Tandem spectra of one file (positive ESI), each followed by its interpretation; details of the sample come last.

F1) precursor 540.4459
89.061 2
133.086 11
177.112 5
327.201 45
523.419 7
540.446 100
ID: Likely formula C28H58O8 ([M+NH4]+, ion C28H62NO8+). RT = 144 s.
Assigned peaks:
  327.201: C14H31O8+
  523.419: C28H59O8+
  540.446: C28H62NO8+ (precursor)
Possible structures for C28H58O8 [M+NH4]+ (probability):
  0.26 CCCCCCCCCCCCCCOCCOCCOCCOCCOCCOCCOCCO
  0.06 CCCCCCCCCCCCC(C)OCCOCCOCCOCCOCCOCCOCCO (in silico)
  0.68 other

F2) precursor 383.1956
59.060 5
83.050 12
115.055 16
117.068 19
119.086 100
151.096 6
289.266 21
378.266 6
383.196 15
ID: By mass alone: 119.086 C9H11+, 83.050 C5H7O+. RT = 141 s

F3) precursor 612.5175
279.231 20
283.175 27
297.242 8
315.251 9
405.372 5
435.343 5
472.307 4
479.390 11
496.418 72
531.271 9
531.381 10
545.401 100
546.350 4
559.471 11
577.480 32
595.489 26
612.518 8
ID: Best ion formula, uncertain: C36H70NO6+. A better scan would help confirm this. RT = 150 s.
Assigned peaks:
  279.231: C18H31O2+
  297.242: C18H33O3+
  315.251: C18H35O4+
  405.372: C27H49O2+
  496.418: C33H54NO2+
  559.471: C36H63O4+
  577.480: C36H65O5+
  595.489: C36H67O6+
  612.518: C36H70NO6+ (precursor)

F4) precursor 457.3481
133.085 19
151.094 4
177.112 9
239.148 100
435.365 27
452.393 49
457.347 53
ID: Likely formula C24H50O6 ([M+Na]+, ion C24H50NaO6+). RT = 151 s.
Assigned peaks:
  239.148: C10H23O6+
  457.347: C24H50NaO6+ (precursor)
Possible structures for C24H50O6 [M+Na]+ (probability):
  0.50 CCCCCCCCCCCCCCOCCOCCOCCOCCOCCO
  0.50 other

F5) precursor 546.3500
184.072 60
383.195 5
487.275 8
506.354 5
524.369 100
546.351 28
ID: Composition C26H54NNaO7P+; not identified further. Much of the strong signal is not assigned to this ion. RT = 142 s

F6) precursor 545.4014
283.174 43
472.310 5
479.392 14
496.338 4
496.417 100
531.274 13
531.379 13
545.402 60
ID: Best ion formula, uncertain: C28H58NaO8+. Another ion of the same compound would help confirm this. Much of the strong signal is not assigned to this ion. RT = 150 s

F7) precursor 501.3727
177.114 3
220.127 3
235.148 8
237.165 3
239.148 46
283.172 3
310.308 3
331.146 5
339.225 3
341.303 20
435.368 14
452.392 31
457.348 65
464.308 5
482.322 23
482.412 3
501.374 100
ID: Best ion formula, uncertain: C26H54NaO7+. A better scan would help confirm this. RT = 152 s.
Assigned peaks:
  239.148: C10H23O6+
  341.303: C21H41O3+
  435.368: C24H51O6+
  501.374: C26H54NaO7+ (precursor)
Possible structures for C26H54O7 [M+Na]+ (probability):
  0.36 3,6,9,12,15,18-Hexaoxadotriacontan-1-ol, CCCCCCCCCCCCCCOCCOCCOCCOCCOCCOCCO
  0.64 other

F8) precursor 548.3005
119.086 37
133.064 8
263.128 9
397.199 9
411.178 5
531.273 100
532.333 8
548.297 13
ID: Likely formula C33H38O6 ([M+NH4]+, ion C33H42NO6+). RT = 137 s.
Assigned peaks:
  119.086: C9H11+
  133.064: C9H9O+
  263.128: C15H19O4+
  397.199: C24H29O5+
  411.178: C24H27O6+
  531.273: C33H39O6+
  548.297: C33H42NO6+ (precursor)

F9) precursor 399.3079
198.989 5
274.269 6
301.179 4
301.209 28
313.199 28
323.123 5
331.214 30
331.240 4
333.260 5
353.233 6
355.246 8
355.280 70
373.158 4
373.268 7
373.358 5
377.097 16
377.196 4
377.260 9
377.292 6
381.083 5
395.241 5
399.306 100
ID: Best ion formula, uncertain: C21H44NaO5+. A better scan would help confirm this. RT = 137 s.
Assigned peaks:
  313.199: C15H30NaO5+
  355.246: C18H36NaO5+
  355.280: C19H40NaO4+
  399.306: C21H44NaO5+ (precursor)

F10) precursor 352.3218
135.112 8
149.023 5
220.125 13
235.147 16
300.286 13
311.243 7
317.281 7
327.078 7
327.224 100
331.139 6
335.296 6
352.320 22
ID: Best ion formula, uncertain: C22H42NO2+. A better scan would help confirm this. Much of the strong signal is not assigned to this ion. RT = 147 s

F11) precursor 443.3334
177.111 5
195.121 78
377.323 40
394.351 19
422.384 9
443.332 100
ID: Best ion formula, uncertain: C23H48NaO6+. A better scan would help confirm this. RT = 134 s.
Assigned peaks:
  195.121: C8H19O5+
  377.323: C21H45O5+
  443.332: C23H48NaO6+ (precursor)

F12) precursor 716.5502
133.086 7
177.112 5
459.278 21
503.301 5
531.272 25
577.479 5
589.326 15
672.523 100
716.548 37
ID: Best ion formula, uncertain: C36H78NO12+. RT = 138 s

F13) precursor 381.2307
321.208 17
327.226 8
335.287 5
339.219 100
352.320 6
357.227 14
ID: Losses from the precursor: C2H2O to 339.219, C2H4O2 to 321.208. RT = 148 s

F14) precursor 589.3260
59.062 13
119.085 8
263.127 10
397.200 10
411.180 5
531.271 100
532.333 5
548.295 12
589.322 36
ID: Best ion formula, uncertain: C35H45N2O6+. Another ion of the same compound would help confirm this. RT = 137 s.
Assigned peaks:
  119.085: C9H11+
  263.127: C15H19O4+
  397.200: C24H29O5+
  411.180: C24H27O6+
  531.271: C33H39O6+
  548.295: C33H42NO6+
  589.322: C35H45N2O6+ (precursor)

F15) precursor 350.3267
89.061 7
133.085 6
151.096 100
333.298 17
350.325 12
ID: Tentatively 2-[2-(2-tridecoxyethoxy)ethoxy]ethanol, CCCCCCCCCCCCCOCCOCCOCCO or a related isomer (C19H40O4, [M+NH4]+). RT = 139 s.
Assigned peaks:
  151.096: C6H15O4+
  333.298: C19H41O4+
  350.325: C19H44NO4+ (precursor)
Possible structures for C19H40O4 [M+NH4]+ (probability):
  0.51 2-[2-(2-tridecoxyethoxy)ethoxy]ethanol, CCCCCCCCCCCCCOCCOCCOCCO
  0.49 other

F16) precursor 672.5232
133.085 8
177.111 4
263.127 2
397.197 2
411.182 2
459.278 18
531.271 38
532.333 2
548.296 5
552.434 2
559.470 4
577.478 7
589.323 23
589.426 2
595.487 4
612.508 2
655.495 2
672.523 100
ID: Composition C34H74NO11+; not identified further. A better scan would help confirm this. RT = 138 s

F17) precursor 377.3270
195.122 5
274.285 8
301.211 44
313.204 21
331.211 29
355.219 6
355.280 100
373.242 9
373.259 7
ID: Best ion formula, uncertain: C21H45O5+. A better scan would help confirm this. Much of the strong signal is not assigned to this ion. RT = 136 s

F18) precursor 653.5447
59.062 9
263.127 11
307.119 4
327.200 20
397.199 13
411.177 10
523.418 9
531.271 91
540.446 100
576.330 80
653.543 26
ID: Best ion formula, uncertain: C38H73N2O6+. Another ion of the same compound would help confirm this. Much of the strong signal is not assigned to this ion. RT = 146 s

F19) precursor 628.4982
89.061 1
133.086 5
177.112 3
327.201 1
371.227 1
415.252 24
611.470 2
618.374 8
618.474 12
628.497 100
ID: Likely formula C32H66O10 ([M+NH4]+, ion C32H70NO10+). RT = 140 s.
Assigned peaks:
  89.061: C4H9O2+
  133.086: C6H13O3+
  177.112: C8H17O4+
  327.201: C14H31O8+
  371.227: C16H35O9+
  415.252: C18H39O10+
  611.470: C32H67O10+
  628.497: C32H70NO10+ (precursor)
Possible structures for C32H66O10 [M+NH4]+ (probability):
  0.38 CCCCCCCCCCCCCCOCCOCCOCCOCCOCCOCCOCCOCCOCCO
  0.04 CCCCCCCCCCCCC(C)OCCOCCOCCOCCOCCOCCOCCOCCOCCO (in silico)
  0.58 other

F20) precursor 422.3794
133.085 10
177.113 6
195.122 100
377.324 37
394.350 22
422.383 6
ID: Tentatively 2-[2-[2-(2-pentadecoxyethoxy)ethoxy]ethoxy]ethanol, CCCCCCCCCCCCCCCOCCOCCOCCOCCO or a related isomer (C23H48O5, [M+NH4]+). A better scan would help confirm this. RT = 133 s.
Assigned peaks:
  195.122: C8H19O5+
  377.324: C21H45O5+
  422.383: C23H52NO5+ (precursor)
Possible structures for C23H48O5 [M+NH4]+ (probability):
  0.58 2-[2-[2-(2-pentadecoxyethoxy)ethoxy]ethoxy]ethanol, CCCCCCCCCCCCCCCOCCOCCOCCOCCO
  0.42 other

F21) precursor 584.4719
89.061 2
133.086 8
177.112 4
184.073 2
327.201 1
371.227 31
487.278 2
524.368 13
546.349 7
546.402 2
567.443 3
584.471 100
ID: Tentatively CCCCCCCCCCCCCCOCCOCCOCCOCCOCCOCCOCCOCCO or a related isomer (C30H62O9, [M+NH4]+). Likely class: Organooxygen compounds. RT = 142 s.
Assigned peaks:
  89.061: C4H9O2+
  133.086: C6H13O3+
  177.112: C8H17O4+
  327.201: C14H31O8+
  371.227: C16H35O9+
  567.443: C30H63O9+
  584.471: C30H66NO9+ (precursor)
Possible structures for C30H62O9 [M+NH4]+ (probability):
  0.42 CCCCCCCCCCCCCCOCCOCCOCCOCCOCCOCCOCCOCCO
  0.05 CCCCCCCCCCCCC(C)OCCOCCOCCOCCOCCOCCOCCOCCO (in silico)
  0.53 other

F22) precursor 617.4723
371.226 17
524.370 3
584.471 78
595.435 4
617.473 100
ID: Best ion formula, uncertain: C36H66NaO6+. Another ion of the same compound would help confirm this. RT = 143 s

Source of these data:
Source: Homo sapiens
Material: plasma
Data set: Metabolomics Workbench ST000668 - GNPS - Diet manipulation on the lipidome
